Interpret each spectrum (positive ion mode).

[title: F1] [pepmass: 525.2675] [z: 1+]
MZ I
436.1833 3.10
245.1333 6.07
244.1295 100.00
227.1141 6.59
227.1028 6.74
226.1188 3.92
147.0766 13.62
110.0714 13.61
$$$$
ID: Likely formula C23H36N6O8 ([M+H]+, ion C23H37N6O8+). Likely class: Polypeptides. RT = 2.1 min.
Fragment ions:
  m/z 244.1295 C10H18N3O4+
  m/z 227.1141 C9H15N4O3+
  m/z 147.0766 C5H11N2O3+
  m/z 110.0714 C5H8N3+
Chance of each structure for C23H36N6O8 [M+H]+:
  CC(C)CC(NC(=O)CNC(=O)C1CCC(=O)N1)C(=O)N1CCCC1C(=O)NC(CCC(N)=O)C(=O)O (in silico), p=0.06
  CCC(C)C(NC(=O)CNC(=O)C1CCC(=O)N1)C(=O)N1CCCC1C(=O)NC(CCC(N)=O)C(=O)O (in silico), p=0.04
  other, p=0.90

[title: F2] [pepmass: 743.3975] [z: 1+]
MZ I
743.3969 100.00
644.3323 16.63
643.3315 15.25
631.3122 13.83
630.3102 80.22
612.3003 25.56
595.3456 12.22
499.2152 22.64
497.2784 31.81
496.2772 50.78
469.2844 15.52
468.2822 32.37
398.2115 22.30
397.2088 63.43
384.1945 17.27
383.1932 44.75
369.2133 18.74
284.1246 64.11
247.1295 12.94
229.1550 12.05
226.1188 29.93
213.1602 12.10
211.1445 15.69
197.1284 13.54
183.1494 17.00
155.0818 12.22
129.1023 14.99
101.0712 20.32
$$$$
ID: Small ions: 101.0712 C4H9N2O+. Ranked ion formulas (unconfirmed): C36H59N2O14+ (95% of fragment height). RT = 2.4 min

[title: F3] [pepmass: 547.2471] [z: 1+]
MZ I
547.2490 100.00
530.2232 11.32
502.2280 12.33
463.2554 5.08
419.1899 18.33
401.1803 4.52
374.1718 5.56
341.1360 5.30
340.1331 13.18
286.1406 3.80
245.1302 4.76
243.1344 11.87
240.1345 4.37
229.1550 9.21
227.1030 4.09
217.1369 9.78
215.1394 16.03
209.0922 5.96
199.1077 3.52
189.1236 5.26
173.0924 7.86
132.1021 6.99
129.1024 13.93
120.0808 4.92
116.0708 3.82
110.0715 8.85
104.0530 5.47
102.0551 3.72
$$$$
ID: Likely formula C23H36N6O8 ([M+Na]+, ion C23H36N6NaO8+). This ion alone may not settle the call. RT = 2.2 min.
Fragment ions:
  m/z 547.2490 precursor
  m/z 530.2232 C23H33N5NaO8+
  m/z 502.2280 C22H33N5NaO7+
  m/z 463.2554 C23H35N4O6+
  m/z 240.1345 C11H18N3O3+
  m/z 215.1394 C10H19N2O3+
  m/z 209.0922 C10H13N2O3+
  m/z 199.1077 C9H15N2O3+
  m/z 189.1236 C8H17N2O3+
  m/z 173.0924 C7H13N2O3+
  m/z 132.1021 C6H14NO2+
  m/z 120.0808 C8H10N+
  m/z 116.0708 C5H10NO2+
  m/z 110.0715 C5H8N3+
  m/z 102.0551 C4H8NO2+

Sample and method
Organism: Streptomyces sp.
MS platform: Q Exactive
Material: culture extract
Time: 14 days
Method: C18 reversed phase, positive mode DDA, Q Exactive
Medium: ISP-2 agar
Extract: methanol
Study: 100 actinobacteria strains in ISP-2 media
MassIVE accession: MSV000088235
